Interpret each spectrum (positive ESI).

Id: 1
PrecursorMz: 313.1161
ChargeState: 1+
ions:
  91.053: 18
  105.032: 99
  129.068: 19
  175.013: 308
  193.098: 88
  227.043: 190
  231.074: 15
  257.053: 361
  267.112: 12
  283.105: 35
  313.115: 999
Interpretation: Losses from the precursor: C4H8 to 257.053. Formula candidates: C15H18N2NaO4+, score 0.15. It comes off at 635 s.

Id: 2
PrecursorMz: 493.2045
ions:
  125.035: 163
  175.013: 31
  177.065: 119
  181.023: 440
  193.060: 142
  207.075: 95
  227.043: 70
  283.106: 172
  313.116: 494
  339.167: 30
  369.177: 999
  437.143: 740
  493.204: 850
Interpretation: Losses from the precursor: C4H8 to 437.143. Fragments with one fitting formula: 125.035 C5H5N2O2+. It comes off at 646 s.

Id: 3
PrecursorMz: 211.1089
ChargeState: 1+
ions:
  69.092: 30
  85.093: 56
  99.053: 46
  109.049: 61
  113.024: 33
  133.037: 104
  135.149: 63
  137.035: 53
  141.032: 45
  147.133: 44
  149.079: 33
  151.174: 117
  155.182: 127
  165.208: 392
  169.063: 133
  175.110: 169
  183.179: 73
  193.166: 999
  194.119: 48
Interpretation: Losses from the precursor: C3H6 to 169.063. It comes off at 654 s.

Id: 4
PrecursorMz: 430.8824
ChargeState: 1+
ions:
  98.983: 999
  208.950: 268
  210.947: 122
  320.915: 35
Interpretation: Likely inorganic or metal-containing ion. It comes off at 661 s.

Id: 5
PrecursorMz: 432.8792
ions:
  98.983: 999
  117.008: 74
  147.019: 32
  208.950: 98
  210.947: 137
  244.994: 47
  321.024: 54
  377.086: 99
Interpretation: Likely inorganic or metal-containing ion. It comes off at 662 s.

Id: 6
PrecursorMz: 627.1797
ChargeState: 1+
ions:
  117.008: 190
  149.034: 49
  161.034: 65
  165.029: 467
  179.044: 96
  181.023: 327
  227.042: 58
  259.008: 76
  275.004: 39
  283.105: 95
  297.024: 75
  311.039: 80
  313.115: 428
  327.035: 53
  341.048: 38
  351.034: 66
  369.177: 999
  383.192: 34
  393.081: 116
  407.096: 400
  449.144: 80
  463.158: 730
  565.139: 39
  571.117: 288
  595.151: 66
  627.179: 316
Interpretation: Losses from the precursor: C4H8 to 571.117. Formula candidates: C23H36N2O16P+, score 0.08. It comes off at 692 s.

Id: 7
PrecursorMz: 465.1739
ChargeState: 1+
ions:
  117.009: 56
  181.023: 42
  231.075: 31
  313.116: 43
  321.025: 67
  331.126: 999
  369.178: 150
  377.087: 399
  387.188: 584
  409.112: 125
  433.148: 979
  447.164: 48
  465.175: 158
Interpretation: Losses from the precursor: CH4O to 433.148, C4H8 to 409.112. Formula candidates: C17H30N4O9P+, score 0.11. It comes off at 699 s.

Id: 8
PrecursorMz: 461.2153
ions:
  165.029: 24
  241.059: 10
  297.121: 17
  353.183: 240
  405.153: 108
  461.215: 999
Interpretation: Losses from the precursor: C4H8 to 405.153. It comes off at 726 s.

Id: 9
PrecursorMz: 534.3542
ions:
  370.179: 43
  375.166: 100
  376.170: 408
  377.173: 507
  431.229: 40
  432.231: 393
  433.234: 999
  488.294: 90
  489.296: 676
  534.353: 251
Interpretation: Losses from the precursor: C2H7N to 489.296. Formula candidates: C27H53NO7P+, score 0.32. It comes off at 796 s.

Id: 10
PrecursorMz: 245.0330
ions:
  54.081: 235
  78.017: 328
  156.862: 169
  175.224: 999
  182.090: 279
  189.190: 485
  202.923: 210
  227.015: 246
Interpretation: Likely calcium adduct ion: CaC8H13O6+. This scan alone may not settle the call. It comes off at 836 s.

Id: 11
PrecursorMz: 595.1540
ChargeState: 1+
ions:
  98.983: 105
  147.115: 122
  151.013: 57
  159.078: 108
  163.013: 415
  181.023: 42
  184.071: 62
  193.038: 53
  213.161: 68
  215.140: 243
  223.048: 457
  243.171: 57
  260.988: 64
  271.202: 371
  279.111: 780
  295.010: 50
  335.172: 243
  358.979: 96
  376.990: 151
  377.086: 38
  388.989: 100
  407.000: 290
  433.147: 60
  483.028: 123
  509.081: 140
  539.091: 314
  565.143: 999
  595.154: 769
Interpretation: Losses from the precursor: CH2O to 565.143, C4H8 to 539.091. It comes off at 899 s.

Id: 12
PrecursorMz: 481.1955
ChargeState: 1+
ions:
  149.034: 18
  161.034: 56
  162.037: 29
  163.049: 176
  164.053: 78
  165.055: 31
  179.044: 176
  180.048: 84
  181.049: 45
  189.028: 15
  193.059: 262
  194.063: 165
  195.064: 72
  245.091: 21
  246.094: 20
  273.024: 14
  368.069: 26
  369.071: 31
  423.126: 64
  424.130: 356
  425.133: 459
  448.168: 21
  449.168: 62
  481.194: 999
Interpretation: Losses from the precursor: CH4O to 449.168, C4H8 to 425.133. It comes off at 910 s.

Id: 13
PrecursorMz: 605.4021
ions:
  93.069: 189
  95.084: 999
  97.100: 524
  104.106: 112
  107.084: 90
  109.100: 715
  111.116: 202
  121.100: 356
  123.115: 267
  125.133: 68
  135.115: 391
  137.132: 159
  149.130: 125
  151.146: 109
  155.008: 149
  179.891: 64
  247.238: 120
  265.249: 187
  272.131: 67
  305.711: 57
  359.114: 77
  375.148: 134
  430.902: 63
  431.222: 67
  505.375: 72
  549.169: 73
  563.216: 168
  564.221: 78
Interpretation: Fragments with one fitting formula: 137.132 C10H17+, 125.133 C9H17+, 104.106 C5H14NO+. It comes off at 974 s.

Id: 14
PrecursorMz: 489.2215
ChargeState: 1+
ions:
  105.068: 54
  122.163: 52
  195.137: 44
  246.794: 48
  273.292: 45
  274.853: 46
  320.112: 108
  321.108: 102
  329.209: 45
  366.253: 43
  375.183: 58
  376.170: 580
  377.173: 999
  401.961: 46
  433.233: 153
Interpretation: Formula candidates: C21H39NaO9P+, score 0.12. It comes off at 1000 s.

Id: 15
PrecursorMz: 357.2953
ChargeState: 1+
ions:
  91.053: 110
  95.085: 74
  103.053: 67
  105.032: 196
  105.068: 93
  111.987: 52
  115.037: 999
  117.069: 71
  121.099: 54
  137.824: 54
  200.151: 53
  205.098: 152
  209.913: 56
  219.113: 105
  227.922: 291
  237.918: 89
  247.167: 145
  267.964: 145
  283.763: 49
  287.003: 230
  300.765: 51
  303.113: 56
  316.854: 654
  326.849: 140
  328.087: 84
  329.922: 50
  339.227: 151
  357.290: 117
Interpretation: Fragments with one fitting formula: 103.053 C8H7+, 95.085 C7H11+. It comes off at 1026 s.

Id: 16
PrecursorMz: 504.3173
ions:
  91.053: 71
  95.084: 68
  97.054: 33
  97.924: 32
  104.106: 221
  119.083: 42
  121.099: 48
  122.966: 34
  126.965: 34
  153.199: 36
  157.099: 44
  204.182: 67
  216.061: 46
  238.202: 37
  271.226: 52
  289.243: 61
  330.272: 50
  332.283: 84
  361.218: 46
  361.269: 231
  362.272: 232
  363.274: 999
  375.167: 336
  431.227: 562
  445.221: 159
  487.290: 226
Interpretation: Losses from the precursor: NH3 to 487.290. It comes off at 1030 s.

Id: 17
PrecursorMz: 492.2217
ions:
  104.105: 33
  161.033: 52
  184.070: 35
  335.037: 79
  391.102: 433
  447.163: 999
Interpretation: Losses from the precursor: C2H7N to 447.163. It comes off at 1034 s.

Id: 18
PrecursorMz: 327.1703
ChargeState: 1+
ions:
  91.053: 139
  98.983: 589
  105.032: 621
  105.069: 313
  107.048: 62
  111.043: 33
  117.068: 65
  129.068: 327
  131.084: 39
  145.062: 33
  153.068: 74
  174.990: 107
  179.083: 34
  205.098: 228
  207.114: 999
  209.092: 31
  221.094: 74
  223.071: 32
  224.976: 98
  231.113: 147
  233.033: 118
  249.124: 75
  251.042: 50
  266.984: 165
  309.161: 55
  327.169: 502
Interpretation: Ion formula probably C19H23N2O3+. This scan alone may not settle the call. It comes off at 1038 s.

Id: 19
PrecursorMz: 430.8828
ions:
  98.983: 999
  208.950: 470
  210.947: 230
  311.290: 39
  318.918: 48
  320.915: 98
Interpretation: Likely inorganic or metal-containing ion. It comes off at 1071 s.

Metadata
Organism or sample type: Homo sapiens
Instrument: LTQ Orbitrap Velos
Sample metadata: extract: MPLEx chloroform/methanol, organic phase (lipids); time: 7 h; strain: Calu-3; treatment: pandemic H1N1 influenza virus (Cal04); material: cultured lung cells, lipid extract; method: lipidomics LC-MS/MS, positive mode, C18 column, LTQ Orbitrap Velos
Study: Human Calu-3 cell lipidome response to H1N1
Tags: omics, lipidomics, H7N9
Repository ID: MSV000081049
